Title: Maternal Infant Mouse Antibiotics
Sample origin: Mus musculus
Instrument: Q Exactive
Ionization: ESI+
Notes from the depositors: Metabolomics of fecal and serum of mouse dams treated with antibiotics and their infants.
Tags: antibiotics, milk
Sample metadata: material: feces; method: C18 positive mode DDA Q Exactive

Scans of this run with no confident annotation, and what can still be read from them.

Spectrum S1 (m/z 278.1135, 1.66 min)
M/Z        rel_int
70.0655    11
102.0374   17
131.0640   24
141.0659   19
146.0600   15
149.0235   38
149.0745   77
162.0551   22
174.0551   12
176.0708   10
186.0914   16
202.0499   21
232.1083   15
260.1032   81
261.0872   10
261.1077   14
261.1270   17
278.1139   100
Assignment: Likely formula C13H15N3O4 ([M+H]+, ion C13H16N3O4+). This scan alone may not settle the call. Confidence 0.78.
Fragment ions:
  278.1139 C13H16N3O4+ (precursor)
  261.0872 C13H13N2O4+ loss of NH3
  260.1032 C13H14N3O3+ loss of H2O
  232.1083 C12H14N3O2+ loss of CH2O2
  202.0499 C11H8NO3+ loss of C2H8N2O
  186.0914 C12H12NO+ loss of CH4N2O3
  176.0708 C10H10NO2+
  174.0551 C10H8NO2+
  162.0551 C9H8NO2+
  149.0235 C8H5O3+
  146.0600 C9H8NO+
  141.0659 C6H9N2O2+
  70.0655 C4H8N+

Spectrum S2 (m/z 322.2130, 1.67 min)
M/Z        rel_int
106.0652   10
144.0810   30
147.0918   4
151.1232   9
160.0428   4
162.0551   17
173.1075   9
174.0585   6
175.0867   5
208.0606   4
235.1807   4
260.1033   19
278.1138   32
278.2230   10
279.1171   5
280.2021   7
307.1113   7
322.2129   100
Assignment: Ion formula probably C17H28N3O3+. This scan alone may not settle the call. Confidence 0.75.
Fragment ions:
  322.2129 C17H28N3O3+ (precursor)
  280.2021 C15H26N3O2+ loss of C2H2O
  278.2230 C16H28N3O+ loss of CO2
  235.1807 C14H23N2O+ loss of C3H5NO2
  175.0867 C10H11N2O+
  173.1075 C11H13N2+
  162.0551 C9H8NO2+
  151.1232 C9H15N2+
  147.0918 C9H11N2+
  144.0810 C10H10N+
  106.0652 C7H8N+
Possible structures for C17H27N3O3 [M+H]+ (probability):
  CC(=O)NC(CCCCNCCCCc1cccnc1)C(=O)O (in silico) (12%)
  something else (88%)

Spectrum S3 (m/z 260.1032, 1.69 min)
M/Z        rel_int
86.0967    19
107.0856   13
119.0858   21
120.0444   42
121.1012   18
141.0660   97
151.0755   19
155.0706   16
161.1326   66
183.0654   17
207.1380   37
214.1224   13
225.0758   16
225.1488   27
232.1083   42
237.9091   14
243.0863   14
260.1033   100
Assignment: The ion is C13H14N3O3+. This scan alone may not settle the call. Confidence 0.92.
Fragment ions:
  260.1033 C13H14N3O3+ (precursor)
  232.1083 C12H14N3O2+ loss of CO
  155.0706 C8H11O3+
  151.0755 C9H11O2+
  141.0660 C6H9N2O2+
  120.0444 C7H6NO+
  119.0858 C9H11+
  107.0856 C8H11+

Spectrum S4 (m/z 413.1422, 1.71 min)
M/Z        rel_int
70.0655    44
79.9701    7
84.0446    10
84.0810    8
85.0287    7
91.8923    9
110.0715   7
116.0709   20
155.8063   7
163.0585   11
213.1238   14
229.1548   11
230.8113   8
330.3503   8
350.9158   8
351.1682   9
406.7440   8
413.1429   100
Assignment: Tentatively N6-Threonylcarbamoyladenosine, CC(O)C(NC(=O)Nc1ncnc2c1ncn2C1OC(CO)C(O)C1O)C(=O)O (C15H20N6O8, [M+H]+). Class: Purine nucleosides. This scan alone may not settle the call. Confidence 0.68.
Fragment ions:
  413.1429 C15H21N6O8+ (precursor)
  213.1238 C10H17N2O3+
  116.0709 C5H10NO2+
  110.0715 C5H8N3+
  85.0287 C4H5O2+
  84.0810 C5H10N+
  84.0446 C4H6NO+
  70.0655 C4H8N+
Possible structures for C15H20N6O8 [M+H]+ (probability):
  N6-Threonylcarbamoyladenosine, CC(O)C(NC(=O)Nc1ncnc2c1ncn2C1OC(CO)C(O)C1O)C(=O)O (68%)
  something else (32%)

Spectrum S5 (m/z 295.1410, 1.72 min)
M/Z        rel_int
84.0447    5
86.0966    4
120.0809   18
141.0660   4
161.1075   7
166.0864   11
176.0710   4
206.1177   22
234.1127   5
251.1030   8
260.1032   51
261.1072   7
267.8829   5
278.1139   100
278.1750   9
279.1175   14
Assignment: Likely formula C13H15N3O4 ([M+NH4]+, ion C13H19N4O4+). This scan alone may not settle the call. Confidence 0.74.
Fragment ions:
  278.1139 C13H16N3O4+ loss of NH3
  260.1032 C13H14N3O3+ loss of H2O + NH3
  251.1030 C12H15N2O4+ loss of CH4N2
  206.1177 C12H16NO2+ loss of CH3N3O2
  176.0710 C10H10NO2+
  166.0864 C9H12NO2+
  161.1075 C10H13N2+
  141.0660 C6H9N2O2+
  120.0809 C8H10N+
  86.0966 C5H12N+
  84.0447 C4H6NO+

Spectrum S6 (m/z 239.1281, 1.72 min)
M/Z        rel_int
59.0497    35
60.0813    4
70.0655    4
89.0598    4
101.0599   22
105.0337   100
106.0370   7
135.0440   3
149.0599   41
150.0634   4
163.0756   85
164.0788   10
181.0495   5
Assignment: Likely formula C13H18O4 ([M+H]+, ion C13H19O4+). Confidence 0.71.
Fragment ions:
  181.0495 C9H9O4+ loss of C4H10
  163.0756 C10H11O2+ loss of C3H8O2
  149.0599 C9H9O2+ loss of C4H10O2
  105.0337 C7H5O+
  101.0599 C5H9O2+
  89.0598 C4H9O2+
  59.0497 C3H7O+

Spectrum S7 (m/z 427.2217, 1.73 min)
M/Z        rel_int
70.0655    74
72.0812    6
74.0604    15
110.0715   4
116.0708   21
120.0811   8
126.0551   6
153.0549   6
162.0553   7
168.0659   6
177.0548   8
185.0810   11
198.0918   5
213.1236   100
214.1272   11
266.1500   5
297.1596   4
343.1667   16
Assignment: Fragments with one fitting formula: 168.0659 C8H10NO3+, 153.0549 C8H9O3+, 126.0551 C6H8NO2+, 120.0811 C8H10N+, 116.0708 C5H10NO2+, 74.0604 C3H8NO+, 72.0812 C4H10N+, 70.0655 C4H8N+. Often a marker: 70.0655 (proline immonium); isomers are possible.

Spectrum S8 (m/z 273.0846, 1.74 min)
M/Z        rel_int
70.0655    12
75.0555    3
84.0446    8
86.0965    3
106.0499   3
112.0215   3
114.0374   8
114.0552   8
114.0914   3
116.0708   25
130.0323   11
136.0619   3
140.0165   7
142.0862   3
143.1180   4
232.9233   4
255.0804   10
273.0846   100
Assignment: Likely formula C12H14N2O4 ([M+Na]+, ion C12H14N2NaO4+). Another ion of the same compound would help confirm this. Confidence 0.74.
Fragment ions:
  273.0846 C12H14N2NaO4+ (precursor)
  142.0862 C7H12NO2+
  116.0708 C5H10NO2+
  114.0914 C6H12NO+
  114.0552 C5H8NO2+
  106.0499 C3H8NO3+
  84.0446 C4H6NO+
  75.0555 C2H7N2O+
  70.0655 C4H8N+

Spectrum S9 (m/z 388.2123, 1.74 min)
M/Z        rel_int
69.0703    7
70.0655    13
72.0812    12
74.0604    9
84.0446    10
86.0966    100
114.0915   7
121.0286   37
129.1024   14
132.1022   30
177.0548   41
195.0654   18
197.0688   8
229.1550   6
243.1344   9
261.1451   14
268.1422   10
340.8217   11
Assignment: Ion formula probably C22H30NO5+. This scan alone may not settle the call. Confidence 0.78.
Fragment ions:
  195.0654 C10H11O4+
  177.0548 C10H9O3+
  132.1022 C6H14NO2+
  121.0286 C7H5O2+
  114.0915 C6H12NO+
  86.0966 C5H12N+
  84.0446 C4H6NO+
  74.0604 C3H8NO+
  72.0812 C4H10N+
  70.0655 C4H8N+
  69.0703 C5H9+

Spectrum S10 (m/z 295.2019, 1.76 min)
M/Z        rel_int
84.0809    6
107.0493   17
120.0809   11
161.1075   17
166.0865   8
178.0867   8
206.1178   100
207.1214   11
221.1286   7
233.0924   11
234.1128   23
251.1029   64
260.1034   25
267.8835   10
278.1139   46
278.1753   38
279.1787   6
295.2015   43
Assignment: The ion is C16H27N2O3+.

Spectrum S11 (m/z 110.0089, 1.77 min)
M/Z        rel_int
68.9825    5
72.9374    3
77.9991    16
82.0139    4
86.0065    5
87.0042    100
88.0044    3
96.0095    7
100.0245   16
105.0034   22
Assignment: Probably not a sample metabolite as such: magnesium adduct ion, MgC3H4NO2+. Confidence 0.94.

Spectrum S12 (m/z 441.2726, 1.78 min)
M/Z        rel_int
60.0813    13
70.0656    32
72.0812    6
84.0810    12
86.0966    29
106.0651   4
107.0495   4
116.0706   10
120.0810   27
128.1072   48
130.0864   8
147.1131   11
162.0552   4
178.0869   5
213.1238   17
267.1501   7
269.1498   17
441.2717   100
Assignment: Ranked ion formulas (unconfirmed): C19H42N2O7P+ 0.09. Fragments with one fitting formula: 147.1131 C6H15N2O2+, 130.0864 C6H12NO2+, 128.1072 C7H14NO+, 120.0810 C8H10N+, 116.0706 C5H10NO2+, 107.0495 C7H7O+, 106.0651 C7H8N+, 86.0966 C5H12N+, 84.0810 C5H10N+, 72.0812 C4H10N+, 70.0656 C4H8N+, 60.0813 C3H10N+. Often a marker: 120.0810 (phenylalanine immonium), 86.0966 (leucine or isoleucine immonium), 84.0810 (lysine or pipecolate immonium); isomers are possible.

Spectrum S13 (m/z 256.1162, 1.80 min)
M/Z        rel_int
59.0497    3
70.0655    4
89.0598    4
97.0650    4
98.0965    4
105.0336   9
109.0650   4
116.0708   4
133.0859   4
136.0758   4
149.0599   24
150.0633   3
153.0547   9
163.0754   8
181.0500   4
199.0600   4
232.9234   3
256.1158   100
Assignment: Ion formula probably C10H19NNaO5+. Another ion of the same compound would help confirm this. Confidence 0.79.
Fragment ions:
  256.1158 C10H19NNaO5+ (precursor)
  163.0754 C10H11O2+ loss of H8NNaO3
  153.0547 C8H9O3+
  149.0599 C9H9O2+
  136.0758 C8H10NO+
  133.0859 C6H13O3+
  116.0708 C5H10NO2+
  109.0650 C7H9O+
  105.0336 C7H5O+
  98.0965 C6H12N+
  97.0650 C6H9O+
  89.0598 C4H9O2+
  70.0655 C4H8N+
  59.0497 C3H7O+

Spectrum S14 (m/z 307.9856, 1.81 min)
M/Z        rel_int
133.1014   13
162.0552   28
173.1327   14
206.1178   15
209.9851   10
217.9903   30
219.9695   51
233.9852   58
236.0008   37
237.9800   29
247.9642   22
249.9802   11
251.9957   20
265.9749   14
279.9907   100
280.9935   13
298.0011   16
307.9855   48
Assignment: Likely metal adduct ion. Confidence 0.55.

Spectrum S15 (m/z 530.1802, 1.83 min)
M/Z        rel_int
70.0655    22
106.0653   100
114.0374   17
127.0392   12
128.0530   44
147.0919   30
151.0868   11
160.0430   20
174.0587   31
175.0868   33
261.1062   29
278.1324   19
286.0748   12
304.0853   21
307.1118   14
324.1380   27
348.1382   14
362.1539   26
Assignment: Likely formula C22H31N3O10S ([M+H]+, ion C22H32N3O10S+). This scan alone may not settle the call. Confidence 0.82.
Fragment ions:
  362.1539 C18H24N3O3S+
  348.1382 C17H22N3O3S+
  324.1380 C15H22N3O3S+
  307.1118 C15H19N2O3S+
  304.0853 C12H18NO6S+
  286.0748 C12H16NO5S+
  278.1324 C14H20N3OS+
  261.1062 C14H17N2OS+
  175.0868 C10H11N2O+
  174.0587 C7H12NO2S+
  160.0430 C6H10NO2S+
  151.0868 C8H11N2O+
  147.0919 C9H11N2+
  128.0530 C6H10NS+
  127.0392 C6H7O3+
  114.0374 C5H8NS+
  106.0653 C7H8N+
  70.0655 C4H8N+
Possible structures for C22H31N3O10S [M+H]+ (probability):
  CC1(C)SC(C(NC(=O)C(N)c2ccccc2)C(=O)OC2OC(CO)C(O)C(O)C2O)NC1C(=O)O (in silico) (15%)
  something else (85%)

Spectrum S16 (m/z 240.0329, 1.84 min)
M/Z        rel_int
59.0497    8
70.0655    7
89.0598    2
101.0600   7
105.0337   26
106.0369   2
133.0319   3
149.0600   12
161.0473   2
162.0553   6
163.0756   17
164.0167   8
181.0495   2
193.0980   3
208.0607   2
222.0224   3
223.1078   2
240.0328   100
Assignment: Ion formula probably C10H10NO4S+. This spectrum alone may not be enough to confirm it. Confidence 0.60.
Fragment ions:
  240.0328 C10H10NO4S+ (precursor)
  222.0224 C10H8NO3S+ loss of H2O
  208.0607 C10H10NO4+ loss of S
  181.0495 C9H9O4+ loss of CHNS
  164.0167 C8H6NOS+ loss of C2H4O3
  162.0553 C9H8NO2+ loss of CH2O2S
  149.0600 C9H9O2+ loss of CHNO2S
  105.0337 C7H5O+
Possible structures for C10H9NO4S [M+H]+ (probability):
  4-hydroxy-3-methylsulfonyl-1H-quinolin-2-one, CS(=O)(=O)c1c(O)c2ccccc2[nH]c1=O (20%)
  something else (80%)

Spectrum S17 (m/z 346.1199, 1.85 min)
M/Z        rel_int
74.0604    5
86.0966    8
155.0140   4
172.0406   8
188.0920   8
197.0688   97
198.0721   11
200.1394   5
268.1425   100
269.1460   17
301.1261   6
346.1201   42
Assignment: Tentatively CC1(C)SC(CNC(=O)C(N)c2ccccc2)NC1C(=O)O (C15H21N3O3S, [M+Na]+). Another ion of the same compound would help confirm this. Confidence 0.65.
Fragment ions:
  346.1201 C15H21N3NaO3S+ (precursor)
  268.1425 C14H19N3NaO+ loss of CH2O2S
  200.1394 C9H18N3O2+
  197.0688 C10H10N2NaO+
  155.0140 C5H8NaO2S+
  86.0966 C5H12N+
  74.0604 C3H8NO+

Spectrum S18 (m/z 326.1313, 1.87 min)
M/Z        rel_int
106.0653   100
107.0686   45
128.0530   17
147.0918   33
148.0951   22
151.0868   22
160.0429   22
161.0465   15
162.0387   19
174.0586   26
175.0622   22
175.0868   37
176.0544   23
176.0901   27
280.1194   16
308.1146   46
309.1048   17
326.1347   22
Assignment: Neutral losses: NH3 to 309.1048. Fragments with one fitting formula: 151.0868 C8H11N2O+, 147.0918 C9H11N2+, 106.0653 C7H8N+.

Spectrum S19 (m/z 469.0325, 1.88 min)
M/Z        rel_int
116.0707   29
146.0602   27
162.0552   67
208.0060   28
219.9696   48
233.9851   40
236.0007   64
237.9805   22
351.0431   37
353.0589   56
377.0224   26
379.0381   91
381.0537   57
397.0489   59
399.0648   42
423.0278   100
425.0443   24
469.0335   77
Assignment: Neutral losses: CH2O2 to 423.0278. Fragments with one fitting formula: 116.0707 C5H10NO2+.

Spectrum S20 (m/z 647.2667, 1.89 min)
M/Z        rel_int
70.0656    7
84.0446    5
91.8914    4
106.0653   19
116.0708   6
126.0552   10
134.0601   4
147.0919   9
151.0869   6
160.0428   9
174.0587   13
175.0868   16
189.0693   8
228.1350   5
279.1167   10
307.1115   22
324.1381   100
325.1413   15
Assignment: Ion formula probably C30H43N6O6S2+. Confidence 0.86.
Fragment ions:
  228.1350 C10H18N3O3+
  175.0868 C10H11N2O+
  174.0587 C7H12NO2S+
  160.0428 C6H10NO2S+
  151.0869 C8H11N2O+
  147.0919 C9H11N2+
  134.0601 C8H8NO+
  126.0552 C6H8NO2+
  116.0708 C5H10NO2+
  106.0653 C7H8N+
  84.0446 C4H6NO+
  70.0656 C4H8N+

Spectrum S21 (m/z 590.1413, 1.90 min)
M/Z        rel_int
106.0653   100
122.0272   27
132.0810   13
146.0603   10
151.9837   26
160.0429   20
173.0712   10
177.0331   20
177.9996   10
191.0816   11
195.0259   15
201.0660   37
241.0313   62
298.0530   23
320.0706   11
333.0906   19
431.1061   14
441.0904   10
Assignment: Likely formula C22H31N5O8S3 ([M+H]+, ion C22H32N5O8S3+). Confidence 0.81.
Fragment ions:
  441.0904 C17H21N4O6S2+
  431.1061 C16H23N4O6S2+
  191.0816 C10H11N2O2+
  173.0712 C10H9N2O+
  160.0429 C6H10NO2S+
  146.0603 C9H8NO+
  132.0810 C9H10N+
  122.0272 C3H8NO2S+
  106.0653 C7H8N+
Possible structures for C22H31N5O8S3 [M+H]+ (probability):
  CC1(C)SC(C(NC(=O)C(N)c2ccccc2)C(=O)NC(CSSCC(N)C(=O)O)C(=O)O)NC1C(=O)O (in silico) (21%)
  something else (79%)

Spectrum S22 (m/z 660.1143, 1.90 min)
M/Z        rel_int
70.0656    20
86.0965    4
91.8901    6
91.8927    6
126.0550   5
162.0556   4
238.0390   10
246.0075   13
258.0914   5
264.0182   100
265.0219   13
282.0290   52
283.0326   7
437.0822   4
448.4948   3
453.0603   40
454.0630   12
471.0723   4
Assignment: Fragments with one fitting formula: 126.0550 C6H8NO2+, 70.0656 C4H8N+. Often a marker: 70.0656 (proline immonium); isomers are possible.

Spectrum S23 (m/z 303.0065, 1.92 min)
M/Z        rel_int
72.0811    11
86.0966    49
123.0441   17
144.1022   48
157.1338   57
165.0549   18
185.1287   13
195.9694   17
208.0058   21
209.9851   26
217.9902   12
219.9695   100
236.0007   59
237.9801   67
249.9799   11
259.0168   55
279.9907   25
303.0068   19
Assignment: Neutral losses: CO2 to 259.0168. Fragments with one fitting formula: 86.0966 C5H12N+, 72.0811 C4H10N+. Often a marker: 86.0966 (leucine or isoleucine immonium); isomers are possible.

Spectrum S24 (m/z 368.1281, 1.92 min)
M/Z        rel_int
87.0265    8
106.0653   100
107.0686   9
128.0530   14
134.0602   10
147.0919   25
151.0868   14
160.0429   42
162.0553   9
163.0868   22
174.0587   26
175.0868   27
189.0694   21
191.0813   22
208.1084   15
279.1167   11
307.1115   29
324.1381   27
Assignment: Tentatively CC1(C)SC(C(NC(=O)C(N)c2ccccc2)C(=O)O)NC1C(=O)O or a related isomer (C16H21N3O5S, [M+H]+). Confidence 0.58.
Fragment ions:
  324.1381 C15H22N3O3S+ loss of CO2
  307.1115 C15H19N2O3S+ loss of CH3NO2
  279.1167 C14H19N2O2S+ loss of C2H3NO3
  208.1084 C10H14N3O2+
  191.0813 C10H11N2O2+
  175.0868 C10H11N2O+
  174.0587 C7H12NO2S+
  163.0868 C9H11N2O+
  162.0553 C9H8NO2+
  160.0429 C6H10NO2S+
  151.0868 C8H11N2O+
  147.0919 C9H11N2+
  134.0602 C8H8NO+
  128.0530 C6H10NS+
  106.0653 C7H8N+
  87.0265 C4H7S+
Possible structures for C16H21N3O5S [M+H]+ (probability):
  CC1(C)SC(C(NC(=O)C(N)c2ccccc2)C(=O)O)NC1C(=O)O (58%)
  something else (42%)

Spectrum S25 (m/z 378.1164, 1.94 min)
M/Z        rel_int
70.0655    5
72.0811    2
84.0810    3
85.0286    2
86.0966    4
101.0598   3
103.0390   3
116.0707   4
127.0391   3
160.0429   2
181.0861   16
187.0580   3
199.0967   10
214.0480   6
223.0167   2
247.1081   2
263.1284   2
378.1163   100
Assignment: Ranked ion formulas (unconfirmed): C16H21NNaO8+ 0.25. Fragments with one fitting formula: 127.0391 C6H7O3+, 116.0707 C5H10NO2+, 103.0390 C4H7O3+, 101.0598 C5H9O2+, 86.0966 C5H12N+, 85.0286 C4H5O2+, 84.0810 C5H10N+, 72.0811 C4H10N+, 70.0655 C4H8N+. Often a marker: 86.0966 (leucine or isoleucine immonium), 84.0810 (lysine or pipecolate immonium), 70.0655 (proline immonium); isomers are possible.
